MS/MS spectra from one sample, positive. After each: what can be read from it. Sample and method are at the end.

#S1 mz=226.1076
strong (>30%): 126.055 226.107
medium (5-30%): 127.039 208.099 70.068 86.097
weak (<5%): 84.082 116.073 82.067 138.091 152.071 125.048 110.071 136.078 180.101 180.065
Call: Ion C11H16NO4+, likely [M+H]+ of C11H15NO4; structure open. This scan alone may not settle the call. (p = 0.72). RT 3.2 min.
Chance of each structure for C11H15NO4 [M+H]+: Cc1c(O)c(=O)ccn1C1CCC(CO)O1: 4%; ethyl 3-(3-hydroxy-2-methyl-4-oxo-1-pyridinyl)propanoate, CCOC(=O)CCn1ccc(=O)c(O)c1C: 4%; Cc1cn(C2CCC(CO)O2)c(=O)cc1O: 3%; not listed: 89%

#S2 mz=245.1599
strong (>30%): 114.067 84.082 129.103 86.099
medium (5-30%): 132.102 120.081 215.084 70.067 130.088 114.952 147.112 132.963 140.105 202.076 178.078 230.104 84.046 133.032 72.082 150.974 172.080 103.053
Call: Ion C10H21N4O3+, likely [M+H]+ of C10H20N4O3; structure open. This scan alone may not settle the call. (p = 0.70). RT 3.2 min.
Chance of each structure for C10H20N4O3 [M+H]+: CCC(C)C(NC(=O)CN(C)C(=N)N)C(=O)O: 6%; CC(C)CC(NC(=O)CN(C)C(=N)N)C(=O)O: 5%; not listed: 89%

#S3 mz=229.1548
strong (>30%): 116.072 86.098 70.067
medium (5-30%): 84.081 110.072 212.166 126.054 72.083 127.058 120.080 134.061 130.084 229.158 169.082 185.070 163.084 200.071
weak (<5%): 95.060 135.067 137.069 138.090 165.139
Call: Fragments: 120.080 C8H10N+, 116.072 C5H10NO2+, 84.081 C5H10N+. Ion C11H21N2O3+, likely [M+H]+ of C11H20N2O3; structure open. RT 3.2 min.

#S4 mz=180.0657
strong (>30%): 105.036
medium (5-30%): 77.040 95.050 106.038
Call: Ion formula C9H10NO3+; adduct and structure open. This scan alone may not settle the call. Some main peaks are unassigned, so the spectrum may be mixed. RT 3.3 min.

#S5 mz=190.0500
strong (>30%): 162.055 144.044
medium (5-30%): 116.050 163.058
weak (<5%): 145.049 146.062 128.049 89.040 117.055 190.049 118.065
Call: Main product ions: 162.055 C9H8NO2+, 144.044 C9H6NO+, 116.050 C8H6N+. Likely Kynurenic acid, O=C(O)c1cc(=O)c2ccccc2[nH]1 (C10H7NO3, [M+H]+). Likely class: Quinolines and derivatives. (p = 0.79). RT 3.4 min.
Chance of each structure for C10H7NO3 [M+H]+: Kynurenic acid, O=C(O)c1cc(=O)c2ccccc2[nH]1: 79%; 8-hydroxy-2-quinolinecarboxylic acid, O=C(O)c1ccc2cccc(O)c2n1: 5%; not listed: 16%

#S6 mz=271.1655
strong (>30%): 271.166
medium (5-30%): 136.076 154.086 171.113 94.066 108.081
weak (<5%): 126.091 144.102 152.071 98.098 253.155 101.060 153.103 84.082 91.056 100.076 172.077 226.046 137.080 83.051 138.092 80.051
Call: Fragment formulas: 171.113 C8H15N2O2+, 154.086 C8H12NO2+, 136.076 C8H10NO+, 126.091 C7H12NO+, 108.081 C7H10N+, 94.066 C6H8N+. Ion C13H23N2O4+, likely [M+H]+ of C13H22N2O4; structure open. (p = 0.78). RT 3.4 min.
Chance of each structure for C13H22N2O4 [M+H]+: O=C(O)CCCCN=CCC=NCCCCC(=O)O (in silico): 10%; not listed: 90%

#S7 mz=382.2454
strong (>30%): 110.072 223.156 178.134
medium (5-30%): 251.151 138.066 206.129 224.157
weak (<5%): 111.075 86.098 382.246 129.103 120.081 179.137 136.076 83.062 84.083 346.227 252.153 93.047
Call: Fragments: 223.156 C11H19N4O+, 178.134 C10H16N3+, 110.072 C5H8N3+. [M+H]+ of C18H31N5O4; a weak lead is CCC(C)C(NC(=O)C(NC(=O)C(N)Cc1cnc[nH]1)C(C)CC)C(=O)O or something close to it. Likely class: Polypeptides. (p = 0.52). RT 3.4 min.
Chance of each structure for C18H31N5O4 [M+H]+: CC(C)CC(NC(=O)C(CC(C)C)NC(=O)C(N)Cc1cnc[nH]1)C(=O)O: 16%; CCC(C)C(NC(=O)C(CC(C)C)NC(=O)C(N)Cc1cnc[nH]1)C(=O)O: 8%; CCC(C)C(NC(=O)C(NC(=O)C(N)Cc1cnc[nH]1)C(C)CC)C(=O)O: 8%; CCC(C)C(NC(=O)C(N)Cc1cnc[nH]1)C(=O)NC(CC(C)C)C(=O)O: 6%; not listed: 62%

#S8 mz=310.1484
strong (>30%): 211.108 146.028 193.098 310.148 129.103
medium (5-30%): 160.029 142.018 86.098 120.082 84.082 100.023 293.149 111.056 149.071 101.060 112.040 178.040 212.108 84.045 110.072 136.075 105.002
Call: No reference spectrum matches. No formula scored well. Fragments with one fitting formula: 129.103 C6H13N2O+, 111.056 C5H7N2O+, 101.060 C5H9O2+. RT 3.5 min.

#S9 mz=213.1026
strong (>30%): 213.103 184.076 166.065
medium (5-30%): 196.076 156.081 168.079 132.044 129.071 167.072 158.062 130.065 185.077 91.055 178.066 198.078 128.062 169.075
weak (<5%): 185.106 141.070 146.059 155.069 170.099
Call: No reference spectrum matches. Ranked ion formulas (unconfirmed): C13H13N2O+ 0.97. The first would be C13H12N2O as [M+H]+. If C13H13N2O+: fragment formulas: 196.076 C13H10NO+, 184.076 C12H10NO+, 166.065 C12H8N+, 156.081 C11H10N+. Mass differences fit NH3 to 196.076. RT 3.5 min.

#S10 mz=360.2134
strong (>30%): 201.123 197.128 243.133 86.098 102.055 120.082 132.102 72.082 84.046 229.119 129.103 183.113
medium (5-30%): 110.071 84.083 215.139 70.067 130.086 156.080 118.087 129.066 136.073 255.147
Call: Ion formula C16H30N3O6+; adduct and structure open. (p = 0.99). RT 3.6 min.

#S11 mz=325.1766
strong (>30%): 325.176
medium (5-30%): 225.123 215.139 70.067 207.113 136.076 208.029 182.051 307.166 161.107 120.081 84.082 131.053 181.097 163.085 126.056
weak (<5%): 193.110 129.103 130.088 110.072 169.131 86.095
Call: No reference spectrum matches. No formula scored well. Mass differences fit H2O to 307.166. Fragments with one fitting formula: 161.107 C10H13N2+, 136.076 C8H10NO+, 129.103 C6H13N2O+, 126.056 C6H8NO2+, 120.081 C8H10N+, 110.072 C5H8N3+. RT 3.6 min.

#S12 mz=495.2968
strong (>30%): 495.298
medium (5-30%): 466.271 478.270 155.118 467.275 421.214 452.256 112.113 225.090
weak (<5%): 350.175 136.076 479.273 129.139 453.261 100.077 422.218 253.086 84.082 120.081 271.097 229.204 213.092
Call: Ion C28H39N4O4+, likely [M+H]+ of C28H38N4O4; structure open. Likely class: Macrolactams. (p = 0.76). RT 3.7 min.
Chance of each structure for C28H38N4O4 [M+H]+: O=C1CC2NCCCNCCCCN(CCCN1)C(=O)CCc1ccc(O)c(c1)Oc1ccc2cc1 (in silico): 17%; not listed: 83%

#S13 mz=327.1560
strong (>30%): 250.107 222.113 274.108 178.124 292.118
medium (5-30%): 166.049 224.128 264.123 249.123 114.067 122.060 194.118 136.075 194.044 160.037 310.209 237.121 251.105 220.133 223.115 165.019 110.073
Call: Main product ions: 292.118 C15H18NO5+, 274.108 C15H16NO4+, 224.128 C12H18NO3+, 222.113 C12H16NO3+. Best ion formula, uncertain: C15H23N2O6+. (p = 0.52). RT 3.9 min.

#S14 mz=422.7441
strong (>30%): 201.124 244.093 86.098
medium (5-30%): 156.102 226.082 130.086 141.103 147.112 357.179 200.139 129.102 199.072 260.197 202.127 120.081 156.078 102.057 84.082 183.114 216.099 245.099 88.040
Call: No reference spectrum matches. No formula scored well. Fragments with one fitting formula: 156.102 C8H14NO2+, 129.102 C6H13N2O+, 120.081 C8H10N+. RT 4.0 min.

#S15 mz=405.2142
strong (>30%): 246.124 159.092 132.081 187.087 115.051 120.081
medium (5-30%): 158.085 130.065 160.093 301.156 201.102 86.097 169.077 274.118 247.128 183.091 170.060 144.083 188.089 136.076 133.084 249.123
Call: Fragment formulas: 246.124 C13H16N3O2+, 187.087 C11H11N2O+, 159.092 C10H11N2+, 132.081 C9H10N+. [M+H]+ of C20H28N4O5; a weak lead is CCC(C)C(NC(=O)C(Cc1c[nH]c2ccccc12)NC(=O)C(N)CO)C(=O)O or something close to it. Likely class: Carboxylic acids and derivatives. (p = 0.52). RT 4.1 min.
Chance of each structure for C20H28N4O5 [M+H]+: CCC(C)C(NC(=O)C(Cc1c[nH]c2ccccc12)NC(=O)C(N)CO)C(=O)O: 18%; CC(C)CC(NC(=O)C(Cc1c[nH]c2ccccc12)NC(=O)C(N)CO)C(=O)O: 10%; not listed: 72%

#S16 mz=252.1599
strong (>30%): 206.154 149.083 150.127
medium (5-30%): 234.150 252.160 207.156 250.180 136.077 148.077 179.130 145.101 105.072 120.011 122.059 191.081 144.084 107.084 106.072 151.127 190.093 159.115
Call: Best ion formula, uncertain: C14H22NO3+. Another ion of the same compound would help confirm this. (p = 0.60). RT 4.1 min.

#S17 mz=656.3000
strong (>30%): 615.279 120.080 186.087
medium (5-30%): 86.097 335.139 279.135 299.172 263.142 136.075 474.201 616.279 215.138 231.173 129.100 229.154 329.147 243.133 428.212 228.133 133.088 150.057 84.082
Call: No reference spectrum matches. No formula scored well. Fragments with one fitting formula: 120.080 C8H10N+. RT 4.1 min.

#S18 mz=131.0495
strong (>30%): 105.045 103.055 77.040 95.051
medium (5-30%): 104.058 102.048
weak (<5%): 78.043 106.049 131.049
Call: Best ion formula, uncertain: C9H7O+. Possibly formed in the source. Some main peaks are unassigned, so the spectrum may be mixed. RT 4.2 min.

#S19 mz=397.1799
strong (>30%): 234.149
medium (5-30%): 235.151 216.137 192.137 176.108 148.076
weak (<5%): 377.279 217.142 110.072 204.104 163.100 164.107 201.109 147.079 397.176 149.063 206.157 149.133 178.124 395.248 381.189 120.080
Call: Assigned ions: 234.149 C14H20NO2+, 176.108 C11H14NO+, 148.076 C9H10NO+. Best ion formula, uncertain: C19H29N2O5S+. (p = 0.56). RT 4.3 min.

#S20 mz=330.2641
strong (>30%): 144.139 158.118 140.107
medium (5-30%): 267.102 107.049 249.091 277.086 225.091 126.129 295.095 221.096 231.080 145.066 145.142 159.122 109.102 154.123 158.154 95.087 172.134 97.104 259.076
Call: Peaks explained: 158.118 C8H16NO2+, 144.139 C8H18NO+. Ion C18H36NO4+, likely [M+H]+ of C18H35NO4; structure open. (p = 0.77). RT 4.4 min.

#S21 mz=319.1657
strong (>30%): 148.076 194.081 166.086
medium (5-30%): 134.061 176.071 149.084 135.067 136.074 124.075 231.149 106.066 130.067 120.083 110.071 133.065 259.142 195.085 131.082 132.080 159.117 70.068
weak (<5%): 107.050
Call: Peaks explained: 194.081 C10H12NO3+, 166.086 C9H12NO2+, 148.076 C9H10NO+. Ion C17H23N2O4+, likely [M+H]+ of C17H22N2O4; structure open. (p = 0.86). RT 4.5 min.

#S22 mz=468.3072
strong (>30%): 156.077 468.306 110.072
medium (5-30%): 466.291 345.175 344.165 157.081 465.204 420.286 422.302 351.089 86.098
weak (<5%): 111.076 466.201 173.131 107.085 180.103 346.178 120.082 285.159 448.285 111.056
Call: Best ion formula, uncertain: C24H42N3O6+. Another ion of the same compound would help confirm this. (p = 0.86). RT 4.5 min.

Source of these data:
Organism: Mus musculus
Instrument: maXis
Preparation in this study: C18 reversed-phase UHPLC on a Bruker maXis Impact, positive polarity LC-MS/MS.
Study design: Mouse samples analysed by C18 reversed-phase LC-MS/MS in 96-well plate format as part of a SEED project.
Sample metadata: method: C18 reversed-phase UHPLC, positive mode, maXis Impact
Study: SEED - select analysis files
